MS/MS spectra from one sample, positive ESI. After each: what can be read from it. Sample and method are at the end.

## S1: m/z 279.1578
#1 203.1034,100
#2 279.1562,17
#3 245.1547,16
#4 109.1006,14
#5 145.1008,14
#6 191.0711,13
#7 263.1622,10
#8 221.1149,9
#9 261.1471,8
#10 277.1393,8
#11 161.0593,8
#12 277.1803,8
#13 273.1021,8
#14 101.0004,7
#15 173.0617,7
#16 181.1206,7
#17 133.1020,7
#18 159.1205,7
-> Ion formula probably C16H23O4+. This scan alone may not settle the call. Much of the strong signal is not assigned to this ion. tR 208 s.

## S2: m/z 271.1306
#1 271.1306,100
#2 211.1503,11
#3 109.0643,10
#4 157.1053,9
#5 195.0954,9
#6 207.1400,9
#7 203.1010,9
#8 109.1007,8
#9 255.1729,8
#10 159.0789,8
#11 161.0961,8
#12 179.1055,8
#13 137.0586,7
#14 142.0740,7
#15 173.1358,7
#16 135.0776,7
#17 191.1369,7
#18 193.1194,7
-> Ion formula probably C15H20NaO3+. tR 209 s.

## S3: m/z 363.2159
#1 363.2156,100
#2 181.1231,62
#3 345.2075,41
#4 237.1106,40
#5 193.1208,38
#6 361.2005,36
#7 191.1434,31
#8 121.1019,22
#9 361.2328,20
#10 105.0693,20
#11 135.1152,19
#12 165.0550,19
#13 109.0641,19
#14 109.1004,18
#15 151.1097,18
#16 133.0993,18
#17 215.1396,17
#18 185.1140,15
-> Likely formula C21H30O5 ([M+H]+, ion C21H31O5+). tR 213 s.

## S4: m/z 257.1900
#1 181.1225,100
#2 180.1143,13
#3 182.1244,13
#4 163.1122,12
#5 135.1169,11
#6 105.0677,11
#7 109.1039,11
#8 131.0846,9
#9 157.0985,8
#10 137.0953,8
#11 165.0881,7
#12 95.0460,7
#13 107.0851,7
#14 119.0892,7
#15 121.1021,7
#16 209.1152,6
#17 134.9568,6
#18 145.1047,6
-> Ion formula probably C18H25O+. This scan alone may not settle the call. Much of the strong signal is not assigned to this ion. tR 223 s.

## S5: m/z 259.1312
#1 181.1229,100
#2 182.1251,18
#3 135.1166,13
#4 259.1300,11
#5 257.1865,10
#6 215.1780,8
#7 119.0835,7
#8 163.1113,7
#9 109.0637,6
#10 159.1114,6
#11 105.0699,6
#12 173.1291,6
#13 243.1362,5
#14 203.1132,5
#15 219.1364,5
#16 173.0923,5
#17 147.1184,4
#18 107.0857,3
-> By mass alone: 135.1166 C10H15+, 105.0699 C8H9+. tR 226 s.

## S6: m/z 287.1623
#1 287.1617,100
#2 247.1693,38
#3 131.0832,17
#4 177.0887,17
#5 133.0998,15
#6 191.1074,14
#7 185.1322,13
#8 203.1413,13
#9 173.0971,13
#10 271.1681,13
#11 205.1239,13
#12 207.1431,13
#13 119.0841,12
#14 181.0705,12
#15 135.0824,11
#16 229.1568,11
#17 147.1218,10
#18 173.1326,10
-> Ion formula probably C16H24NaO3+. tR 228 s.
Peaks: 173.0971 C12H13O+ loss of C4H11NaO2; 173.1326 C13H17+ loss of C3H7NaO3; 177.0887 C9H14NaO2+ loss of C7H10O; 185.1322 C14H17+ loss of C2H7NaO3; 191.1074 C12H15O2+ loss of C4H9NaO; 203.1413 C12H20NaO+ loss of C4H4O2; 229.1568 C14H22NaO+ loss of C2H2O2; 247.1693 C16H23O2+ loss of HNaO; 287.1617 C16H24NaO3+ precursor

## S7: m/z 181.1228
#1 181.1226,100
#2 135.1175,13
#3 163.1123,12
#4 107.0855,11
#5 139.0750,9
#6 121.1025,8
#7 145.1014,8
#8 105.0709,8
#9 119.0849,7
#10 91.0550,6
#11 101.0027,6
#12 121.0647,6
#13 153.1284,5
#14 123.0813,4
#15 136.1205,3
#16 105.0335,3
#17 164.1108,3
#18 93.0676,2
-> [M+H]+ of C11H16O2, probably Dihydroactinidiolide, CC1(C)CCCC2(C)OC(=O)C=C12. Class: Benzofurans. tR 235 s.
Candidates for C11H16O2 [M+H]+, with the chance of each: Dihydroactinidiolide, CC1(C)CCCC2(C)OC(=O)C=C12 0.79; not listed 0.21
Peaks: 91.0550 C7H7+ loss of C4H10O2; 105.0709 C8H9+ loss of C3H8O2; 107.0855 C8H11+ loss of C3H6O2; 119.0849 C9H11+ loss of C2H6O2; 121.0647 C8H9O+ loss of C3H8O; 123.0813 C8H11O+ loss of C3H6O; 135.1175 C10H15+ loss of CH2O2; 139.0750 C8H11O2+ loss of C3H6; 153.1284 C10H17O+ loss of CO; 181.1226 C11H17O2+ precursor

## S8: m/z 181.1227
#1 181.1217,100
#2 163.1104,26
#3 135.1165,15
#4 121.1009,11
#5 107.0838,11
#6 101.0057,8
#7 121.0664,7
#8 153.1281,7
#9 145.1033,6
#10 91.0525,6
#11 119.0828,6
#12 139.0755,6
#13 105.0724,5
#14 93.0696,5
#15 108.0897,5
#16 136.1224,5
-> Neutral losses: CO to 153.1281, C3H6 to 139.0755, CH2O2 to 135.1165. By mass alone: 153.1281 C10H17O+, 135.1165 C10H15+, 93.0696 C7H9+. tR 266 s.

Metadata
Organism: Cyanobacteria
Acquired on: maXis
Study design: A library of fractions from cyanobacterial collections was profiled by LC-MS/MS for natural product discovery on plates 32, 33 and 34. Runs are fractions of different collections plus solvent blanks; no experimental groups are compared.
Project: Cyanobacteria Plate 32 33 34
